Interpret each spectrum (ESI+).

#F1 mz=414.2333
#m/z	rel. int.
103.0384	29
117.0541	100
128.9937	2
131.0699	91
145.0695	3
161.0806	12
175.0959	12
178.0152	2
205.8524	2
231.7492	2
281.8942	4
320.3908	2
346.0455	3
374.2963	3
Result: Ranked ion formulas (unconfirmed): C17H36NO10+, score 0.87. Assuming C17H36NO10+: fragments: 175.0959 C8H15O4+, 161.0806 C7H13O4+, 131.0699 C6H11O3+, 117.0541 C5H9O3+, 103.0384 C4H7O3+. Observed at 311 s.

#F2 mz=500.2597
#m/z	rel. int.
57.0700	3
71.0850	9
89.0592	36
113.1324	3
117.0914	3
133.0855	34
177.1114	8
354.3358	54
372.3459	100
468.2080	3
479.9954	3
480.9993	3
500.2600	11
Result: Small ions: 133.0855 C6H13O3+, 89.0592 C4H9O2+, 71.0850 C5H11+. Possible markers: 133.0855 (polyethylene glycol unit), 89.0592 (polyethylene glycol unit). Observed at 516 s.

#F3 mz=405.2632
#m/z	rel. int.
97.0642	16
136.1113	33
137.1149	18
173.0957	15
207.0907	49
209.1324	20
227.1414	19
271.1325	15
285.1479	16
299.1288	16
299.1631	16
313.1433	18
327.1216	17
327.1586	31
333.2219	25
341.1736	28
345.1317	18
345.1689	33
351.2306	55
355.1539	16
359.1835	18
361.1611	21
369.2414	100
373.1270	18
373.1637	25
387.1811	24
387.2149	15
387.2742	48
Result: C24H37O5+; most likely C24H36O5 as [M+H]+. No structure assigned. Observed at 405 s.

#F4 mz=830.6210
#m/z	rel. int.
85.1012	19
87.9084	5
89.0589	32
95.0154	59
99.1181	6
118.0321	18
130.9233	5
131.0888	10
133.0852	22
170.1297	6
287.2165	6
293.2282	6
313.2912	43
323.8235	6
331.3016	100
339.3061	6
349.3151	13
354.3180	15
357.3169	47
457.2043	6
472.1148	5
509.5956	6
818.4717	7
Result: Best ion formula, uncertain: C42H88NO14+. This scan alone may not settle the call. Observed at 681 s.

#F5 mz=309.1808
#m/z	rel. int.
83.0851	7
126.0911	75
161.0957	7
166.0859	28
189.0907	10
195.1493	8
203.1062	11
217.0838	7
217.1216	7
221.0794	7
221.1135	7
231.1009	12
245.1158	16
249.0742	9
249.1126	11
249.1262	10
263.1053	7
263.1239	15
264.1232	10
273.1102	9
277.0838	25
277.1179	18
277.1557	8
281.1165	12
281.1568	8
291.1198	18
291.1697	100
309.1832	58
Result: Precursor loses H2O to 291.1697, C2H7N to 264.1232. Ranked ion formulas (unconfirmed): C16H25N2O4+, score 0.94. If right, neutral C16H24N2O4, [M+H]+. Assuming C16H25N2O4+: fragments: 291.1697 C16H23N2O3+, 245.1158 C15H17O3+, 231.1009 C14H15O3+, 221.0794 C12H13O4+, 217.1216 C14H17O2+, 203.1062 C13H15O2+, 195.1493 C11H19N2O+, 189.0907 C12H13O2+, 166.0859 C9H12NO2+, 161.0957 C11H13O+, 126.0911 C7H12NO+, 83.0851 C6H11+. Observed at 277 s.

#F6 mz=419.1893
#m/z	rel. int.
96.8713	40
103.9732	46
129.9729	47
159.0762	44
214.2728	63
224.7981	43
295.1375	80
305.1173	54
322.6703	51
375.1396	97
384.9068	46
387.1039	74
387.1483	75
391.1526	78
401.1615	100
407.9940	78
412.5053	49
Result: Composition C17H32NaO10+; not identified further. This ion alone may not settle the call. Observed at 314 s.

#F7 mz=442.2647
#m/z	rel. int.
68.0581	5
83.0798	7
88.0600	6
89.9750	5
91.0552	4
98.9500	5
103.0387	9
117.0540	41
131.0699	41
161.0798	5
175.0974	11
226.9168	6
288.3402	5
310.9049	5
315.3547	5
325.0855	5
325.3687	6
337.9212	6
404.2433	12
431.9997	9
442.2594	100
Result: Small ions: 131.0699 C6H11O3+, 117.0540 C5H9O3+, 103.0387 C4H7O3+. Ranked ion formulas (unconfirmed): C19H40NO10+, score 0.11. Observed at 312 s.

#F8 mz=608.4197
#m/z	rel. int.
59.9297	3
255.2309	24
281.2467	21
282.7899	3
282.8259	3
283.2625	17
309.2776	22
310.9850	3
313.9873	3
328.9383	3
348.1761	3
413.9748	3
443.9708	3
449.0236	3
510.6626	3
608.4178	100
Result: Ranked ion formulas (unconfirmed): C31H64NO6P2+, score 0.57. If right, neutral C31H63NO6P2, [M+H]+. Assuming C31H64NO6P2+: fragments: 309.2776 C20H37O2+, 283.2625 C18H35O2+, 281.2467 C18H33O2+, 255.2309 C16H31O2+. Observed at 789 s.

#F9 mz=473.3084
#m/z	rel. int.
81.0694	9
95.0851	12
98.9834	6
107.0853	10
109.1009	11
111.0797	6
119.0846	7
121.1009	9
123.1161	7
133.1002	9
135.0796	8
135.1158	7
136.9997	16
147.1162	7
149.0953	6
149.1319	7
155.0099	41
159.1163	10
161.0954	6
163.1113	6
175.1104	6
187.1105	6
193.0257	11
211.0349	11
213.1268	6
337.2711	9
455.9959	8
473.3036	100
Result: Small ions: 163.1113 C11H15O+, 159.1163 C12H15+, 149.1319 C11H17+, 149.0953 C10H13O+, 147.1162 C11H15+, 135.1158 C10H15+, 135.0796 C9H11O+, 133.1002 C10H13+, 123.1161 C9H15+, 121.1009 C9H13+, 119.0846 C9H11+, 111.0797 C7H11O+, 109.1009 C8H13+, 107.0853 C8H11+, 95.0851 C7H11+, 81.0694 C6H9+. Ranked ion formulas (unconfirmed): C23H46NaO8+, score 0.15. Observed at 537 s.

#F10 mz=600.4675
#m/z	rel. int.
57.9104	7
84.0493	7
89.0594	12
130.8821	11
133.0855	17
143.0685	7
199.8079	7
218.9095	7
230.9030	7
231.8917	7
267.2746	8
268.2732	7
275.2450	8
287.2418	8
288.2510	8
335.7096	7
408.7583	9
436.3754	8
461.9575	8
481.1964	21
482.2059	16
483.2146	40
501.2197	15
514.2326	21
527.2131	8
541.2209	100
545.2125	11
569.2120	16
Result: Composition C30H66NO10+; not identified further. This scan alone may not settle the call. Some main peaks are unassigned, so the spectrum may be mixed. Observed at 673 s.

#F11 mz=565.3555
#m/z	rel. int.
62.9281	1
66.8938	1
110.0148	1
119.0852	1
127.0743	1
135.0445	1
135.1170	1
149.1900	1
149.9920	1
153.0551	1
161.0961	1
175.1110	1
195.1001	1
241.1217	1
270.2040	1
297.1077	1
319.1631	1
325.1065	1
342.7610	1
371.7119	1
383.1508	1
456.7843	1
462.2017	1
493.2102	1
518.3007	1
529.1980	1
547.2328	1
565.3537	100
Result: Composition C26H54NaO11+; not identified further. This ion alone may not settle the call. Observed at 450 s.

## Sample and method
Source given for the study: environmental samples
Mass spectrometer: LTQ Orbitrap Elite
Material: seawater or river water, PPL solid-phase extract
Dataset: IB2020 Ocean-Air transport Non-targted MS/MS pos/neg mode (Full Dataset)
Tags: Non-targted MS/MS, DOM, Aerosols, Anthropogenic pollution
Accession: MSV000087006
